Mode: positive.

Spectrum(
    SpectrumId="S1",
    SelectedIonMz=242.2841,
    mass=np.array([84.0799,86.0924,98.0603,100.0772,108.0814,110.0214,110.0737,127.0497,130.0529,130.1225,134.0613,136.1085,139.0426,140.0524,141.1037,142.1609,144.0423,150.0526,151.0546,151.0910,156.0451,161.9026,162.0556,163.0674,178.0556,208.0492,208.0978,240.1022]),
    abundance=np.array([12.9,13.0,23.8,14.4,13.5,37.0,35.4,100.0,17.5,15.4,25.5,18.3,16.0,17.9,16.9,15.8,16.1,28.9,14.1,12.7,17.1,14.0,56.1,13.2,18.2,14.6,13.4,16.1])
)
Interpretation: Best ion formula, uncertain: C16H36N+. Much of the strong signal is not assigned to this ion. Retention 0.5 min.

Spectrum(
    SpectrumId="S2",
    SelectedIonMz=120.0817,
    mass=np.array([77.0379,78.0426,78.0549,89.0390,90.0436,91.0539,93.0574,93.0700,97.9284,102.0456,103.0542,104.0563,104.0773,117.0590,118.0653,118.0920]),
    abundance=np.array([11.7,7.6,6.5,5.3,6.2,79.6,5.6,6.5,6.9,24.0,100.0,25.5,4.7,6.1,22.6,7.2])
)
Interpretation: Neutral losses: NH3 to 103.0542. Low-mass fragments fit 118.0653 C8H8N+, 103.0542 C8H7+, 93.0700 C7H9+, 91.0539 C7H7+, 89.0390 C7H5+, 77.0379 C6H5+. Retention 0.5 min.

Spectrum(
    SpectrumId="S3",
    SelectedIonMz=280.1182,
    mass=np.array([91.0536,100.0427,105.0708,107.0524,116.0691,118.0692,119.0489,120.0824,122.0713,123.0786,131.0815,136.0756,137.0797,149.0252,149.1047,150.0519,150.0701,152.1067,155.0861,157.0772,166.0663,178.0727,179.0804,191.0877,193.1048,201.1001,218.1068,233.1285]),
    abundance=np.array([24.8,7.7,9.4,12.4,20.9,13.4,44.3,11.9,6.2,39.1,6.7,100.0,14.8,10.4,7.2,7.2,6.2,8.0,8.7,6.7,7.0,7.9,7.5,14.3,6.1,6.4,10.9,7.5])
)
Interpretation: Likely formula C14H17NO5 ([M+H]+, ion C14H18NO5+). This scan alone may not settle the call. Retention 0.6 min.
Assigned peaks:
- 155.0861 C12H11+
- 152.1067 C9H14NO+
- 136.0756 C8H10NO+
- 119.0489 C8H7O+
- 91.0536 C7H7+

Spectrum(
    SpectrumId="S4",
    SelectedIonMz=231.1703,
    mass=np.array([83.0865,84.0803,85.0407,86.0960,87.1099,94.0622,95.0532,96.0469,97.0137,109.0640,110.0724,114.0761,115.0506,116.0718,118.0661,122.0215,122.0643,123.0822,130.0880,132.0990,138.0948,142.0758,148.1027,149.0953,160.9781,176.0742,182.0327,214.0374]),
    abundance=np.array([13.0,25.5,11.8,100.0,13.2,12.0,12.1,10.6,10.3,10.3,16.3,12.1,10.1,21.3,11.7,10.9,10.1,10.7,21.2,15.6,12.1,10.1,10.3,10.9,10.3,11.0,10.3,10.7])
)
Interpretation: Best ion formula, uncertain: C11H23N2O3+. Retention 0.7 min.

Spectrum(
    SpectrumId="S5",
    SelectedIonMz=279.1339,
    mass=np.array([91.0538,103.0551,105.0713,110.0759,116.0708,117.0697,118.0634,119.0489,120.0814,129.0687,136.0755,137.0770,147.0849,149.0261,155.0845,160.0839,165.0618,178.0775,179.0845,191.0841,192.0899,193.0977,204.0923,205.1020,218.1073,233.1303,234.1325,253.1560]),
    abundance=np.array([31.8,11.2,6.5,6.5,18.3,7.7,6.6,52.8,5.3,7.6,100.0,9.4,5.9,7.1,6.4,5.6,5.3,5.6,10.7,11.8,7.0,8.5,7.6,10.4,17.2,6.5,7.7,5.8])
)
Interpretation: Likely formula C14H18N2O4 ([M+H]+, ion C14H19N2O4+). Class: Carboxylic acids and derivatives. Retention 0.7 min.
Assigned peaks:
- 193.0977 C10H13N2O2+ loss of C4H6O2
- 155.0845 C12H11+
- 136.0755 C8H10NO+
- 129.0687 C10H9+
- 120.0814 C8H10N+
- 119.0489 C8H7O+
- 117.0697 C9H9+
- 116.0708 C5H10NO2+
- 91.0538 C7H7+

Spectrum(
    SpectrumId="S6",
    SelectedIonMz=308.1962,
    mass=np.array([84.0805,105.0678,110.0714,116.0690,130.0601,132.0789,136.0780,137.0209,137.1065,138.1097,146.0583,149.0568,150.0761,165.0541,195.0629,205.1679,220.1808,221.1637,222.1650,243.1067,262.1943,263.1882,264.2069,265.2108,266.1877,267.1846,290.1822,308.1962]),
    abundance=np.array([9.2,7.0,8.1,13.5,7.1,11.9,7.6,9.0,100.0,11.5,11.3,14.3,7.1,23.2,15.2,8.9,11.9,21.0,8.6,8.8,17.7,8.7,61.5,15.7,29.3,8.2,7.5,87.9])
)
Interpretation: Likely formula C16H25N3O3 ([M+H]+, ion C16H26N3O3+). Retention 0.7 min.
Assigned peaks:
- 308.1962 C16H26N3O3+ precursor
- 264.2069 C15H26N3O+ loss of CO2
- 221.1637 C13H21N2O+ loss of C3H5NO2
- 220.1808 C13H22N3+ loss of C3H4O3
- 195.0629 C8H9N3O3+•
- 165.0541 C9H9O3+
- 137.1065 C8H13N2+
- 130.0601 C4H8N3O2+
- 110.0714 C5H8N3+
- 84.0805 C5H10N+

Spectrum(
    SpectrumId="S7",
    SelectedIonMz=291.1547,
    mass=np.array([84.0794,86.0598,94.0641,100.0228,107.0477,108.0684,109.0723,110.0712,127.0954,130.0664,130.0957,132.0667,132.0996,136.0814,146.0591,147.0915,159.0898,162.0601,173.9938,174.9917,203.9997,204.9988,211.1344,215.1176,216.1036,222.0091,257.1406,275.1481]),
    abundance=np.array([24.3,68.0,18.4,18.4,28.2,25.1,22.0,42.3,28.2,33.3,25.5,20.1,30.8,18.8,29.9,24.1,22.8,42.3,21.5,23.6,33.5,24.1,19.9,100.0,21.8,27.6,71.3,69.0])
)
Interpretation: Best ion formula, uncertain: C12H23N2O6+. This spectrum alone may not be enough to confirm it. Much of the strong signal is not assigned to this ion. Retention 0.7 min.

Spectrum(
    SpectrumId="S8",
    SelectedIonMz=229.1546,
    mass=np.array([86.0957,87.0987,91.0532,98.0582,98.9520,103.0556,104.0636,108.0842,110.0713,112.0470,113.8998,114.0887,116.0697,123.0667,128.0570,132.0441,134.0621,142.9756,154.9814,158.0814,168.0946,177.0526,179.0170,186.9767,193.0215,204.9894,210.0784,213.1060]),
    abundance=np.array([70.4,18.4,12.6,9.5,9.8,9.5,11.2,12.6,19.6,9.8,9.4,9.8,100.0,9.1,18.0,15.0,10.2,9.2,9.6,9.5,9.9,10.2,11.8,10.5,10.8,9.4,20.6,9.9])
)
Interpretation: Likely formula C11H20N2O3 ([M+H]+, ion C11H21N2O3+). Class: Carboxylic acids and derivatives. Retention 0.8 min.
Candidates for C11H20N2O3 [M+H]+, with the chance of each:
- H-Ile-Pro-OH, CCC(C)C(N)C(=O)N1CCCC1C(=O)O (0.15)
- something else (0.85)
Assigned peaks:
- 158.0814 C7H12NO3+ loss of C4H9N
- 116.0697 C5H10NO2+
- 91.0532 C7H7+
- 86.0957 C5H12N+

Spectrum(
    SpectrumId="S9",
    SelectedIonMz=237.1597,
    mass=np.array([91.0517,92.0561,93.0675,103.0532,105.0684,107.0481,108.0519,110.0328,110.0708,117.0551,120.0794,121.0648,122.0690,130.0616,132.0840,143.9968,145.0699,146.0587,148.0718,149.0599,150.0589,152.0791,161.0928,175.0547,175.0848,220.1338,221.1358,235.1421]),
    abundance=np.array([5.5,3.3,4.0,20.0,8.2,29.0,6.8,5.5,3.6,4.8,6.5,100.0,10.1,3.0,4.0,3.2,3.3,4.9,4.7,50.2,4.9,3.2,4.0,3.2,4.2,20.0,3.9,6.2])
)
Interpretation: Likely formula C13H20N2O2 ([M+H]+, ion C13H21N2O2+). This scan alone may not settle the call. Retention 0.8 min.
Assigned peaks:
- 220.1338 C13H18NO2+ loss of NH3
- 149.0599 C9H9O2+ loss of C4H12N2
- 121.0648 C8H9O+
- 107.0481 C7H7O+
- 103.0532 C8H7+

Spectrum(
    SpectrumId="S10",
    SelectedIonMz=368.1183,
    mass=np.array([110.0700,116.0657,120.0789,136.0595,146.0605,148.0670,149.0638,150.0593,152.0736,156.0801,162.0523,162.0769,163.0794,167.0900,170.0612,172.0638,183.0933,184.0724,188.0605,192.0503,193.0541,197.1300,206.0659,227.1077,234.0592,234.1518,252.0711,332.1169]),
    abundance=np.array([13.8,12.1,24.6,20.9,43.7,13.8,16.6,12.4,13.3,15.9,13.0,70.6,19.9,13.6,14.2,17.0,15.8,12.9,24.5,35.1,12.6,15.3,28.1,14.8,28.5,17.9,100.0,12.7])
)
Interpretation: Likely formula C14H17N5O7 ([M+H]+, ion C14H18N5O7+). This scan alone may not settle the call. Retention 0.8 min.
Assigned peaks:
- 252.0711 C9H10N5O4+
- 234.0592 C6H10N4O6+•
- 206.0659 C7H12NO6+
- 192.0503 C6H10NO6+
- 172.0638 C10H8N2O+•
- 162.0769 C7H8N5+
- 156.0801 C11H10N+
- 146.0605 C9H8NO+
- 136.0595 C4H10NO4+

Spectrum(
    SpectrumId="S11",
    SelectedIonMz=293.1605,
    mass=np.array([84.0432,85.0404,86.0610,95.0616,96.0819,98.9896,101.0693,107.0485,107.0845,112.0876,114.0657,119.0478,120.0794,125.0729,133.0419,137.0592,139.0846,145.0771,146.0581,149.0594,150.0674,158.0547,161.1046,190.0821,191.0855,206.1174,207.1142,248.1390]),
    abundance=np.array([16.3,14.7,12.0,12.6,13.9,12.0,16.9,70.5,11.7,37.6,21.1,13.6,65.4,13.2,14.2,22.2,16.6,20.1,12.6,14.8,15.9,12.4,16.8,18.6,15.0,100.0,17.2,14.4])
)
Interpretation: Neutral losses: CH3NO to 248.1390. Low-mass fragments fit 114.0657 C4H8N3O+. Retention 0.9 min.

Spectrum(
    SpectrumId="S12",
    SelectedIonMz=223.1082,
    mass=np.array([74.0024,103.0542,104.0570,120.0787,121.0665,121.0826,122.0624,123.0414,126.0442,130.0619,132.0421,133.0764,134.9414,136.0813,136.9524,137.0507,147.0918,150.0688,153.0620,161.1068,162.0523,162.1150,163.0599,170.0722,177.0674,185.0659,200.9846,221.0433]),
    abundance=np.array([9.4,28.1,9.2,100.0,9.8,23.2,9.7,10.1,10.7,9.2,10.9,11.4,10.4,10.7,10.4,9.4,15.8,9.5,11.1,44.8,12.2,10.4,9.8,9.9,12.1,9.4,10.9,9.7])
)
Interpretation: Best ion formula, uncertain: C11H15N2O3+. Retention 0.9 min.
Assigned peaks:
- 162.1150 C10H14N2+•
- 161.1068 C10H13N2+ loss of CH2O3
- 147.0918 C9H11N2+ loss of C2H4O3
- 133.0764 C8H9N2+ loss of C3H6O3
- 103.0542 C8H7+

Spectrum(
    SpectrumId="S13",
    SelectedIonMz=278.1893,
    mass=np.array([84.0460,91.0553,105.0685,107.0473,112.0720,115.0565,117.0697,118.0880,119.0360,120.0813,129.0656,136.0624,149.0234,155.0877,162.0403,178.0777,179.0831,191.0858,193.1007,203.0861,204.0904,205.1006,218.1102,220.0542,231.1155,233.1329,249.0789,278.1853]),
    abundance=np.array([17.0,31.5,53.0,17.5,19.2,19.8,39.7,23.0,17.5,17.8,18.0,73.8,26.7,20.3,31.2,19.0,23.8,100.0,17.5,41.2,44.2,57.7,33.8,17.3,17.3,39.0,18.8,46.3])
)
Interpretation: Best ion formula, uncertain: C20H24N+. Much of the strong signal is not assigned to this ion. Retention 0.9 min.

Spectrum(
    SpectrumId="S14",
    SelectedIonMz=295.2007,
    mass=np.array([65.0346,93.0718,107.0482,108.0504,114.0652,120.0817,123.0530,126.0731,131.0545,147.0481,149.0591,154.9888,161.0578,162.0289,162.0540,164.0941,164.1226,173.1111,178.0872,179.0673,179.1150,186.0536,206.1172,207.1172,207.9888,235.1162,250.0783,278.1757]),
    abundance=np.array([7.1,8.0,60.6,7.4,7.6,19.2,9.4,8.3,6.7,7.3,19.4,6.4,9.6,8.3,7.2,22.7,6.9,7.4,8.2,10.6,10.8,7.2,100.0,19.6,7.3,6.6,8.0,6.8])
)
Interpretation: Best ion formula, uncertain: C16H27N2O3+. Retention 0.9 min.
Assigned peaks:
- 278.1757 C16H24NO3+ loss of NH3
- 206.1172 C12H16NO2+ loss of C4H11NO
- 164.0941 C9H12N2O+•
- 162.0540 C9H8NO2+
- 149.0591 C9H9O2+
- 107.0482 C7H7O+

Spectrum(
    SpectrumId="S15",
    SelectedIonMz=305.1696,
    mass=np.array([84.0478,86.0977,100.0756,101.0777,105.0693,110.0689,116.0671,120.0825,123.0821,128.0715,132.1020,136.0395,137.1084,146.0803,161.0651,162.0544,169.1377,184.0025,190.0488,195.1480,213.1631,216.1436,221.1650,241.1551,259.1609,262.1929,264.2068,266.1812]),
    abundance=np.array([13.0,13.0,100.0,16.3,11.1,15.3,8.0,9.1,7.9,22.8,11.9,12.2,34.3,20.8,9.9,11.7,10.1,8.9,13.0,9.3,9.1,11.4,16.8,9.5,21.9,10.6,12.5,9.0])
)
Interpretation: Low-mass fragments fit 146.0803 C6H12NO3+, 132.1020 C6H14NO2+, 105.0693 C8H9+, 100.0756 C5H10NO+. Retention 1.0 min.

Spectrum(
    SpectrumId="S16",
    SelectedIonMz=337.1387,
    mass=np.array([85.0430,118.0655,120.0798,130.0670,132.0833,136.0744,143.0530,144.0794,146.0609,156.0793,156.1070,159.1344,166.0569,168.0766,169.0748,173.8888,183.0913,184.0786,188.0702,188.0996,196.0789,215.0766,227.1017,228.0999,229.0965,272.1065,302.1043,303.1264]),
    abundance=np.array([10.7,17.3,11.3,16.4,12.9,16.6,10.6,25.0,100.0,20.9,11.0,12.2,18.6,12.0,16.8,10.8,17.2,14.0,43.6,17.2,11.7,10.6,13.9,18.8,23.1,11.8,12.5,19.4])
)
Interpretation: Composition C16H21N2O6+; not identified further. Retention 1.0 min.

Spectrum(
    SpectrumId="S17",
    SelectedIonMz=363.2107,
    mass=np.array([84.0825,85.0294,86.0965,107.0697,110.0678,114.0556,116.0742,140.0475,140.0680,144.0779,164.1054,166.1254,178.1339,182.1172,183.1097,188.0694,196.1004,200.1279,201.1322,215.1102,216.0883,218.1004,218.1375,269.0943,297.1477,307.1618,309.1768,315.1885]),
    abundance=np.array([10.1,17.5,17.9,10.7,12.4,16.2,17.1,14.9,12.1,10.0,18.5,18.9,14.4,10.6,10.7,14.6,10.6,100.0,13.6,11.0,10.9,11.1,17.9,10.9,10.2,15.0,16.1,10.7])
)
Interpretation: Best ion formula, uncertain: C16H31N2O7+. This scan alone may not settle the call. Retention 1.0 min.
Assigned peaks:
- 218.1375 C10H20NO4+
- 200.1279 C10H18NO3+
- 188.0694 C11H10NO2+
- 182.1172 C10H16NO2+
- 140.0475 C7H8O3+•
- 114.0556 C5H8NO2+
- 107.0697 C4H11O3+
- 86.0965 C5H12N+

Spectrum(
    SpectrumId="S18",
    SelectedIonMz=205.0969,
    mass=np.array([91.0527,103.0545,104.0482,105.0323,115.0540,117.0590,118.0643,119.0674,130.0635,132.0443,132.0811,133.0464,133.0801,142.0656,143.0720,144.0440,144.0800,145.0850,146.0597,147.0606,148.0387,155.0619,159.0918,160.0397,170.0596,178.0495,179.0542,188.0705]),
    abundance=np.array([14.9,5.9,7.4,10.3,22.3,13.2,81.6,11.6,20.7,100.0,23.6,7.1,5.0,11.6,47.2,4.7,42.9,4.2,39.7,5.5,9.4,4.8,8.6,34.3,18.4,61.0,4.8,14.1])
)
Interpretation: Likely formula C11H12N2O2 ([M+H]+, ion C11H13N2O2+). Retention 1.0 min.
Candidates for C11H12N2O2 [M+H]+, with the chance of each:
- Tryptophan, NC(Cc1c[nH]c2ccccc12)C(=O)O (0.14)
- something else (0.86)
Assigned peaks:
- 188.0705 C11H10NO2+ loss of NH3
- 170.0596 C11H8NO+ loss of H2O + NH3
- 160.0397 C9H6NO2+ loss of C2H7N
- 159.0918 C10H11N2+ loss of CH2O2
- 148.0387 C8H6NO2+ loss of C3H7N
- 146.0597 C9H8NO+ loss of C2H5NO
- 144.0800 C10H10N+ loss of CH3NO2
- 144.0440 C9H6NO+ loss of C2H7NO
- 143.0720 C10H9N+•
- 142.0656 C10H8N+ loss of CH5NO2
- 132.0811 C9H10N+ loss of C2H3NO2
- 132.0443 C8H6NO+ loss of C3H7NO
- 118.0643 C8H8N+ loss of C3H5NO2
- 115.0540 C9H7+ loss of C2H6N2O2
- 103.0545 C8H7+

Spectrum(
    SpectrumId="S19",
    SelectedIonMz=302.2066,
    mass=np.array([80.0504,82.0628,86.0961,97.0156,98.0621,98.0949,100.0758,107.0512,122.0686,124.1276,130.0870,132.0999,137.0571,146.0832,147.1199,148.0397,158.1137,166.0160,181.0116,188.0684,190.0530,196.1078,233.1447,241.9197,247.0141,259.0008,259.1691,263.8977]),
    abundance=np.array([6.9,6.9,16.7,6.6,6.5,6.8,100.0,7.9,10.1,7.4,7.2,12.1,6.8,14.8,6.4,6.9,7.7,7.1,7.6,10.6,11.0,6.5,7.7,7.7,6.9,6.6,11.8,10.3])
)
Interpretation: Low-mass fragments fit 100.0758 C5H10NO+, 86.0961 C5H12N+. Retention 1.1 min.

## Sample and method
Organism or sample type: Mus musculus
Mass spectrometer: maXis
Study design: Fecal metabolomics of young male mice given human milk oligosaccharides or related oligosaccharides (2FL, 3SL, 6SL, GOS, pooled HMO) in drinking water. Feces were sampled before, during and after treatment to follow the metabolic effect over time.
Sample metadata: time: day after treatment: d16; treatment: drinking water only (control); method: C18 reverse phase, positive ESI LC-MS/MS; treatment stage: Post-treatment; material: feces
